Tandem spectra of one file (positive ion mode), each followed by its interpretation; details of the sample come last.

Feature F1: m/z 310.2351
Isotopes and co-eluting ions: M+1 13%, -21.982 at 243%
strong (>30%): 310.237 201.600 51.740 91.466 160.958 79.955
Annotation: Ion formula C16H33NNaO3+; adduct and structure open. Another ion of the same compound would help confirm this. Some main peaks are unassigned, so the spectrum may be mixed. Observed at 26.3 min. Energy setting: 30.

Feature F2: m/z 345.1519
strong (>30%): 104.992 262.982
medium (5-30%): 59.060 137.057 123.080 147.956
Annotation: Small ions: 123.080 C8H11O+, 59.060 C2H7N2+. Formula: undetermined. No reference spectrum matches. The spectrum may be mixed. Observed at 26.4 min. Energy setting: 30.

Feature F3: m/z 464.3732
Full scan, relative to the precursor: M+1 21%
strong (>30%): 74.096 [C4H12N+] 88.112 [C5H14N+]
medium (5-30%): 106.168 192.452 101.128 100.613
Annotation: Ion formula C28H50NO4+; adduct and structure open. Observed at 26.3 min. Energy setting: 30.

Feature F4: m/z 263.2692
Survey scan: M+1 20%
strong (>30%): 132.138 [C7H18NO+]
medium (5-30%): 146.154 [C8H20NO+]
weak (<5%): 118.122 104.992 133.142 80.948
Annotation: Ion formula probably C14H35N2O2+. This scan alone may not settle the call. Observed at 26.3 min. Energy setting: 30.

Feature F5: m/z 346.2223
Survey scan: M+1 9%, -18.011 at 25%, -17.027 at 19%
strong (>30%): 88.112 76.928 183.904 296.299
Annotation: Ion formula probably C17H32NO6+. Another ion of the same compound would help confirm this. Some main peaks are unassigned, so the spectrum may be mixed. Observed at 26.3 min. Energy setting: 30.

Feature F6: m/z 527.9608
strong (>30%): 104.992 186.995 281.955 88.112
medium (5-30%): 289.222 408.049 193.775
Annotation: Reads as salt cluster ion (C10H17NO12PNa5K+). The spectrum may be mixed. Observed at 26.4 min. Energy setting: 30.

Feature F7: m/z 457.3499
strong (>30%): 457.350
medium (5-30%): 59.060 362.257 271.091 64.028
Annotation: Ion formula probably C24H50NaO6+. Another ion of the same compound would help confirm this. The spectrum may be mixed. Observed at 26.3 min. Energy setting: 30.

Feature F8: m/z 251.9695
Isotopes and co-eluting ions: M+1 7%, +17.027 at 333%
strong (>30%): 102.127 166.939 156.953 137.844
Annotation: Likely inorganic or metal-containing ion. Observed at 26.3 min. Energy setting: 30.

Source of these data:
Instrument: Thermo Orbitrap ID-X Tribrid
Method: positive mode lipidomics, C18
Run type: pooled QC
Run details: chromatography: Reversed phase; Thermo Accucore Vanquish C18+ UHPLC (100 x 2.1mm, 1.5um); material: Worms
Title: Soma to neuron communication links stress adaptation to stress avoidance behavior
